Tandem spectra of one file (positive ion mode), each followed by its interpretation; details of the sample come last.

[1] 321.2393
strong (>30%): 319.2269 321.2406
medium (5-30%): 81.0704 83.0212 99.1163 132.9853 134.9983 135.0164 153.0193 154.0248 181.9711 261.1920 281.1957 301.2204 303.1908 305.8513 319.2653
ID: Ion formula probably C18H34NaO3+. This ion alone may not settle the call. RT = 6.7 min

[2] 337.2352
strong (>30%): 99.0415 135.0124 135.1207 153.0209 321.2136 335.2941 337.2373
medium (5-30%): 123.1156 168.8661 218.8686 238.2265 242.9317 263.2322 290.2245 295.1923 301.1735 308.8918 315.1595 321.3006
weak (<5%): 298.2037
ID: Ion formula probably C18H34NaO4+. This scan alone may not settle the call. Much of the strong signal is not assigned to this ion. RT = 6.7 min

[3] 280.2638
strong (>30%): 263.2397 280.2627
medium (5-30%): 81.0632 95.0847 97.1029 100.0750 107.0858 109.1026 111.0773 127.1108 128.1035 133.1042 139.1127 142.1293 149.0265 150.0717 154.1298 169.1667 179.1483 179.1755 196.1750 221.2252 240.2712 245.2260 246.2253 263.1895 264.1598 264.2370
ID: Ion formula probably C18H34NO+. RT = 6.8 min

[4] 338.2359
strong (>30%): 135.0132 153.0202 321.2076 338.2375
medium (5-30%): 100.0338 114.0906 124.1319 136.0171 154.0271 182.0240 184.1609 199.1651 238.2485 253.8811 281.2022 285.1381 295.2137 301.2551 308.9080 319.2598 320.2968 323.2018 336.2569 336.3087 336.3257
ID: Ion formula probably C16H36NO4S+. This scan alone may not settle the call. RT = 6.8 min

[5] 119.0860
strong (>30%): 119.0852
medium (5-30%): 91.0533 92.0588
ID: Ion formula probably C9H11+. RT = 6.8 min.
Assigned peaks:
m/z 119.0852 C9H11+ (precursor)
m/z 91.0533 C7H7+ loss of C2H4

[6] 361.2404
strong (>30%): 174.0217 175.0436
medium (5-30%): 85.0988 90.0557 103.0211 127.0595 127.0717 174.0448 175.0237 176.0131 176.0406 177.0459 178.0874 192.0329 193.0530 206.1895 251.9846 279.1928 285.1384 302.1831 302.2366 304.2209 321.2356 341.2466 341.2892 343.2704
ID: Ion formula probably C22H33O4+. This scan alone may not settle the call. Much of the strong signal is not assigned to this ion. RT = 6.8 min

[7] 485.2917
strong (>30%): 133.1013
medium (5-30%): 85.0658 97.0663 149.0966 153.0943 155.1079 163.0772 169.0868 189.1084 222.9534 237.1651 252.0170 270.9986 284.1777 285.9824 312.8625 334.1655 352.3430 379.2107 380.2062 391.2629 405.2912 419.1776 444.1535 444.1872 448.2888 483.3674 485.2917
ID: Likely CCCc1ccc(C2OC(C(O)CO)C3OC(c4ccc(CCC)cc4)OC(CCC)C3O2)cc1 (C29H40O6, [M+H]+). RT = 6.8 min.
Assigned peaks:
m/z 485.2917 C29H41O6+ (precursor)
m/z 391.2629 C27H35O2+ loss of C2H6O4
m/z 379.2107 C21H31O6+
m/z 237.1651 C18H21+
m/z 169.0868 C9H13O3+
m/z 149.0966 C10H13O+
m/z 133.1013 C10H13+
m/z 85.0658 C5H9O+
Candidates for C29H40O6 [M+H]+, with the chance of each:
0.85 CCCc1ccc(C2OC(C(O)CO)C3OC(c4ccc(CCC)cc4)OC(CCC)C3O2)cc1
0.15 other

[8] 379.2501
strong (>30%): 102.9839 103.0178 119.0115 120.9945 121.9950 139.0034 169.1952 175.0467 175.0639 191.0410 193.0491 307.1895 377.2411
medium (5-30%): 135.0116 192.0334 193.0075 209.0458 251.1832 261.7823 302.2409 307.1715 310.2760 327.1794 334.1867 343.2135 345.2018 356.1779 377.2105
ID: Ion formula probably C22H35O5+. This ion alone may not settle the call. Much of the strong signal is not assigned to this ion. RT = 6.8 min

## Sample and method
Species: Homo sapiens
MS platform: maXis
This injection: clinical group: healthy, caries free; dentition stage: Mixed; material: saliva; extract: methanol-water (4:1); method: C18 reverse phase, ESI positive, maXis
Study: Children Saliva
Tags: Saliva Childhood Caries Health
MassIVE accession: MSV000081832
